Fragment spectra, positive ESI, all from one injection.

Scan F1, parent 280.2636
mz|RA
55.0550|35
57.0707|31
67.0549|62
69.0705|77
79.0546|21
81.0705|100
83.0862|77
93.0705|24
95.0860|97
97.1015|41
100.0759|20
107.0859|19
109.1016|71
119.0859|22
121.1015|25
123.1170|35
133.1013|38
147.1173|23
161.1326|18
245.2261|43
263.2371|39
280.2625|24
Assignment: A weak lead: FA 18:2 amide, C18H33NO, [M+H]+. (p = 0.66). Retention time: 684 s.
Assigned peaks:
  55.0550 C4H7+
  57.0707 C4H9+
  67.0549 C5H7+
  69.0705 C5H9+
  79.0546 C6H7+
  81.0705 C6H9+
  83.0862 C6H11+
  93.0705 C7H9+
  95.0860 C7H11+
  97.1015 C7H13+
  100.0759 C5H10NO+
  107.0859 C8H11+
  109.1016 C8H13+
  119.0859 C9H11+
  121.1015 C9H13+
  123.1170 C9H15+
  133.1013 C10H13+
  147.1173 C11H15+
  263.2371 C18H31O+ (NH3 lost)
  280.2625 C18H34NO+ (precursor)

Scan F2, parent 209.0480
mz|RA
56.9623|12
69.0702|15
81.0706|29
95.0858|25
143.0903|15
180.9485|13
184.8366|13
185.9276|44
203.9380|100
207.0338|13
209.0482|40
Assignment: Likely inorganic or metal-containing ion. (p = 0.80). Retention time: 697 s.

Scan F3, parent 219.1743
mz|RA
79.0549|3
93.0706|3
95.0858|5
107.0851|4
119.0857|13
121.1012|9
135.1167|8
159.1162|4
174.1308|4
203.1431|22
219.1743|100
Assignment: The ion is C15H23O+. (p = 1.00). Retention time: 698 s.
Assigned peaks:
  79.0549 C6H7+
  93.0706 C7H9+
  95.0858 C7H11+
  107.0851 C8H11+
  119.0857 C9H11+
  121.1012 C9H13+ (C6H10O lost)
  135.1167 C10H15+ (C5H8O lost)
  203.1431 C14H19O+ (CH4 lost)
  219.1743 C15H23O+ (precursor)
Structure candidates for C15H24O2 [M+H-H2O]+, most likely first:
  2,6-di-tert-butyl-4-methoxyphenol, COc1cc(C(C)(C)C)c(O)c(C(C)(C)C)c1: 30%
  3,5-Di-tert-butyl-4-hydroxybenzyl alcohol, CC(C)(C)c1cc(CO)cc(C(C)(C)C)c1O: 7%
  not listed: 63%

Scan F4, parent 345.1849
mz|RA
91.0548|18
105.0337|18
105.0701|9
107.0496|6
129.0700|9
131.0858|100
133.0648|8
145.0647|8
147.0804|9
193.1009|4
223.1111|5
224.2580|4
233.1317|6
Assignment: Best ion formula, uncertain: C24H25O2+. (p = 0.84). Retention time: 709 s.
Assigned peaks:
  91.0548 C7H7+
  105.0337 C7H5O+
  105.0701 C8H9+
  107.0496 C7H7O+
  129.0700 C10H9+
  131.0858 C10H11+
  133.0648 C9H9O+
  145.0647 C10H9O+
  147.0804 C10H11O+
  193.1009 C15H13+

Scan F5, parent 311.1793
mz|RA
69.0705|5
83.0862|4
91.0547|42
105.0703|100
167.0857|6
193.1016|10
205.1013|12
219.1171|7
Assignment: Candidate ion formulas, none certain: C24H23+ (87% of fragment height); C16H27N2O2S+ (94% of fragment height). Under C24H23+: peaks explained: 219.1171 C17H15+, 205.1013 C16H13+, 193.1016 C15H13+, 167.0857 C13H11+, 105.0703 C8H9+, 91.0547 C7H7+, 83.0862 C6H11+, 69.0705 C5H9+. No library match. Retention time: 719 s.

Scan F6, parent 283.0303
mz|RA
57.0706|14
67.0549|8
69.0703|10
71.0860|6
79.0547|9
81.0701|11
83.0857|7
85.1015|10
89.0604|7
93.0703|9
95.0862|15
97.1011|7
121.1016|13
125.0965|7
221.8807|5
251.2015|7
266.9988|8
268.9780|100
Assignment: Low-mass fragments fit 81.0701 C6H9+, 79.0547 C6H7+, 71.0860 C5H11+, 69.0703 C5H9+, 67.0549 C5H7+. Formula: undetermined. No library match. Retention time: 722 s.

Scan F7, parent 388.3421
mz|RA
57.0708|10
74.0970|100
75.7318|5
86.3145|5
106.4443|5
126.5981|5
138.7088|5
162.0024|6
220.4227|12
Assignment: The ion is C22H46NO4+. (p = 0.94). Retention time: 722 s.
Assigned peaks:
  57.0708 C4H9+
  74.0970 C4H12N+

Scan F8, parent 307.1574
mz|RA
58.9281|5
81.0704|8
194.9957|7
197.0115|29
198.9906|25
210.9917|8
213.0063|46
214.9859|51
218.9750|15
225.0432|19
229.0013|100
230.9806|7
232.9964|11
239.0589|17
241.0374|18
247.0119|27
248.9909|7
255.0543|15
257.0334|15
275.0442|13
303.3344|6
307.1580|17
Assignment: Low-mass fragments fit 81.0704 C6H9+. Formula: undetermined. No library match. Retention time: 723 s.

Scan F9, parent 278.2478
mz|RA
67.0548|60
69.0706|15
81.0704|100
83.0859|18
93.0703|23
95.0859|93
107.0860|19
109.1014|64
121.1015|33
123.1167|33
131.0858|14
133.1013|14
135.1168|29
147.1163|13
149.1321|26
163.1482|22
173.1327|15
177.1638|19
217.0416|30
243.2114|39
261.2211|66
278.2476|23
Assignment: Likely the lipid FA 18:3 amide (C18H31NO, [M+H]+). (p = 0.74). Retention time: 725 s.
Assigned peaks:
  67.0548 C5H7+
  69.0706 C5H9+
  81.0704 C6H9+
  83.0859 C6H11+
  93.0703 C7H9+
  95.0859 C7H11+
  107.0860 C8H11+
  109.1014 C8H13+
  121.1015 C9H13+
  123.1167 C9H15+
  131.0858 C10H11+
  133.1013 C10H13+
  135.1168 C10H15+
  147.1163 C11H15+
  149.1321 C11H17+
  163.1482 C12H19+
  177.1638 C13H21+
  243.2114 C18H27+ (H2O + NH3 lost)
  261.2211 C18H29O+ (NH3 lost)
  278.2476 C18H32NO+ (precursor)

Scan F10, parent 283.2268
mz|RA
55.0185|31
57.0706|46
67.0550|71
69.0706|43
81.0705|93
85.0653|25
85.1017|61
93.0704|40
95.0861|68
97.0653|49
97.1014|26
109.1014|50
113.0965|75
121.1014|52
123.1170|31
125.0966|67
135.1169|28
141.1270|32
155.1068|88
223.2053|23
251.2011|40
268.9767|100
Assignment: The ion is C17H31O3+. (p = 1.00). Retention time: 727 s.
Assigned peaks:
  55.0185 C3H3O+
  57.0706 C4H9+
  67.0550 C5H7+
  69.0706 C5H9+
  81.0705 C6H9+
  85.0653 C5H9O+
  85.1017 C6H13+
  93.0704 C7H9+
  95.0861 C7H11+
  97.0653 C6H9O+
  97.1014 C7H13+
  109.1014 C8H13+
  113.0965 C7H13O+
  121.1014 C9H13+
  123.1170 C9H15+
  125.0966 C8H13O+
  135.1169 C10H15+
  141.1270 C9H17O+
  155.1068 C9H15O2+
  223.2053 C15H27O+ (C2H4O2 lost)
  251.2011 C16H27O2+ (CH4O lost)

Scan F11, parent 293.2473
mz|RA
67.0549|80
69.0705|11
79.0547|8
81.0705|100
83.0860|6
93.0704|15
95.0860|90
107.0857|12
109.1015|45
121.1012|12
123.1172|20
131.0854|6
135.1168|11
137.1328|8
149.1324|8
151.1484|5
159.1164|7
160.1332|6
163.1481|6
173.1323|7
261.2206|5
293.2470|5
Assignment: A weak lead: FA 18:3 methyl ester, C19H32O2, [M+H]+. (p = 0.84). Retention time: 735 s.
Assigned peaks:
  67.0549 C5H7+
  69.0705 C5H9+
  79.0547 C6H7+
  81.0705 C6H9+
  83.0860 C6H11+
  93.0704 C7H9+
  95.0860 C7H11+
  107.0857 C8H11+
  109.1015 C8H13+
  121.1012 C9H13+
  123.1172 C9H15+
  131.0854 C10H11+
  135.1168 C10H15+
  137.1328 C10H17+
  149.1324 C11H17+
  151.1484 C11H19+
  159.1164 C12H15+
  163.1481 C12H19+
  293.2470 C19H33O2+ (precursor)

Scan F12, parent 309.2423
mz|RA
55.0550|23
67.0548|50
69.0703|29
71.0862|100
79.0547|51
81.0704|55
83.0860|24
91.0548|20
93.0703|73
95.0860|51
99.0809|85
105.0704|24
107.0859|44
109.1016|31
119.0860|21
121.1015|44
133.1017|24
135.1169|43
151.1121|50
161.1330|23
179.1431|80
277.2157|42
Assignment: A weak lead: FA 18:3;O methyl ester, C19H32O3, [M+H]+. (p = 0.64). Retention time: 738 s.
Assigned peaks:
  55.0550 C4H7+
  67.0548 C5H7+
  69.0703 C5H9+
  71.0862 C5H11+
  79.0547 C6H7+
  81.0704 C6H9+
  83.0860 C6H11+
  91.0548 C7H7+
  93.0703 C7H9+
  95.0860 C7H11+
  99.0809 C6H11O+
  105.0704 C8H9+
  107.0859 C8H11+
  109.1016 C8H13+
  119.0860 C9H11+
  121.1015 C9H13+
  133.1017 C10H13+
  135.1169 C10H15+
  151.1121 C10H15O+
  161.1330 C12H17+
  179.1431 C12H19O+

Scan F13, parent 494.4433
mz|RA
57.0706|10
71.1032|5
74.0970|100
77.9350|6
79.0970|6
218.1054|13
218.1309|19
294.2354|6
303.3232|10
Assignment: Low-mass fragments fit 74.0970 C4H12N+. Candidate ion formulas, none certain: C31H57N3Na+ (30% of fragment height). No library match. Retention time: 742 s.

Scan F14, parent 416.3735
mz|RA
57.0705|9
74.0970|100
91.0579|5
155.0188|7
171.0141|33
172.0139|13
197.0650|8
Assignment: Best ion formula, uncertain: C24H50NO4+. (p = 0.51). Retention time: 745 s.
Assigned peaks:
  57.0705 C4H9+
  74.0970 C4H12N+

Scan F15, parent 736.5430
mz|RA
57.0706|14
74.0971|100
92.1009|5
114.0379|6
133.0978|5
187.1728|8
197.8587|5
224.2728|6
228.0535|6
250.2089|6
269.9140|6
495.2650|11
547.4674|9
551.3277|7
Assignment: Low-mass fragments fit 133.0978 C5H13N2O2+, 74.0971 C4H12N+. Formula: undetermined. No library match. Retention time: 750 s.

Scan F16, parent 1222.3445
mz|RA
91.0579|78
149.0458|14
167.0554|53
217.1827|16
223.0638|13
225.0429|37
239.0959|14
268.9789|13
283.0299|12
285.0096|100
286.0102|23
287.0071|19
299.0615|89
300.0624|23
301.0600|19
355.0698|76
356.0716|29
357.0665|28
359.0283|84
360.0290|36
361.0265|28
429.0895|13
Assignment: Likely siloxane background ion. (p = 0.95). Retention time: 764 s.

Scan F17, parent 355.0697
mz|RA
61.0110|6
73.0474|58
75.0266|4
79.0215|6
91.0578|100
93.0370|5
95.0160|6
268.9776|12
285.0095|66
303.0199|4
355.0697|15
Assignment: Likely siloxane background ion. (p = 0.95). Retention time: 767 s.

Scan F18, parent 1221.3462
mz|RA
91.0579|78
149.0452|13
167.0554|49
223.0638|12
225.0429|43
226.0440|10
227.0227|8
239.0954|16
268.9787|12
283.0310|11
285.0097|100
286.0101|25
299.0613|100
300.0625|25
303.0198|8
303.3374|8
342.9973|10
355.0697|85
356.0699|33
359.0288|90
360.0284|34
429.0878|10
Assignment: Likely siloxane background ion. (p = 0.95). Retention time: 769 s.

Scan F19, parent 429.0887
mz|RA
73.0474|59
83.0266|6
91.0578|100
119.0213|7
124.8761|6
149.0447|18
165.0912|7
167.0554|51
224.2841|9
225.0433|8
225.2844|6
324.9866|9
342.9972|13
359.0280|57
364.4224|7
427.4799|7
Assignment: Likely siloxane background ion. (p = 0.95). Retention time: 774 s.

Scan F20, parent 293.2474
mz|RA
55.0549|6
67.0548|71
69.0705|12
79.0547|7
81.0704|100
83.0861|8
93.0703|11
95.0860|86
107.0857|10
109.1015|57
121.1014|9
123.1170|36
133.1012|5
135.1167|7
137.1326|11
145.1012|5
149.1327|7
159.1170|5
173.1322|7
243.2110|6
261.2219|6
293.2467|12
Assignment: A weak lead: FA 18:3 methyl ester, C19H32O2, [M+H]+. (p = 0.84). Retention time: 775 s.
Assigned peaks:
  55.0549 C4H7+
  67.0548 C5H7+
  69.0705 C5H9+
  79.0547 C6H7+
  81.0704 C6H9+
  83.0861 C6H11+
  93.0703 C7H9+
  95.0860 C7H11+
  107.0857 C8H11+
  109.1015 C8H13+
  121.1014 C9H13+
  123.1170 C9H15+
  133.1012 C10H13+
  135.1167 C10H15+
  137.1326 C10H17+
  145.1012 C11H13+
  149.1327 C11H17+
  159.1170 C12H15+
  243.2110 C18H27+ (CH6O2 lost)
  261.2219 C18H29O+ (CH4O lost)
  293.2467 C19H33O2+ (precursor)

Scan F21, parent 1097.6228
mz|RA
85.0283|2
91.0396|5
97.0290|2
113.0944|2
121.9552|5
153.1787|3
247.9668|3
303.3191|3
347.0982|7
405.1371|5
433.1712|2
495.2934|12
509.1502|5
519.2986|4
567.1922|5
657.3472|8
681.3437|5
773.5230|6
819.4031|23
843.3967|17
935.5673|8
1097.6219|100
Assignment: Low-mass fragments fit 97.0290 C5H5O2+, 91.0396 C3H7O3+, 85.0283 C4H5O2+. Formula: undetermined. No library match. Retention time: 786 s.

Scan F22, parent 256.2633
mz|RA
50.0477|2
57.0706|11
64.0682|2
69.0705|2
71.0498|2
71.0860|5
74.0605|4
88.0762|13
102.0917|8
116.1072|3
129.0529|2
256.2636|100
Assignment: Likely Palmitamide, CCCCCCCCCCCCCCCC(N)=O or a close isomer (C16H33NO, [M+H]+). (p = 0.86). Retention time: 786 s.
Assigned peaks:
  57.0706 C4H9+
  69.0705 C5H9+
  71.0498 C4H7O+
  71.0860 C5H11+
  74.0605 C3H8NO+
  88.0762 C4H10NO+
  102.0917 C5H12NO+
  116.1072 C6H14NO+
  256.2636 C16H34NO+ (precursor)
Structure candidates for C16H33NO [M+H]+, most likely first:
  Palmitamide, CCCCCCCCCCCCCCCC(N)=O: 86%
  not listed: 14%

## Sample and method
Organism: Chlorogloeopsis fritschii PCC 6912
Instrument: Q Exactive HF
Preparation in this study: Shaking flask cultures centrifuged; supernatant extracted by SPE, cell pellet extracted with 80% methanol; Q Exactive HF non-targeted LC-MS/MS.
Extract: 80% methanol
Setting: shaking flask culture
Material: cell pellet
Dataset: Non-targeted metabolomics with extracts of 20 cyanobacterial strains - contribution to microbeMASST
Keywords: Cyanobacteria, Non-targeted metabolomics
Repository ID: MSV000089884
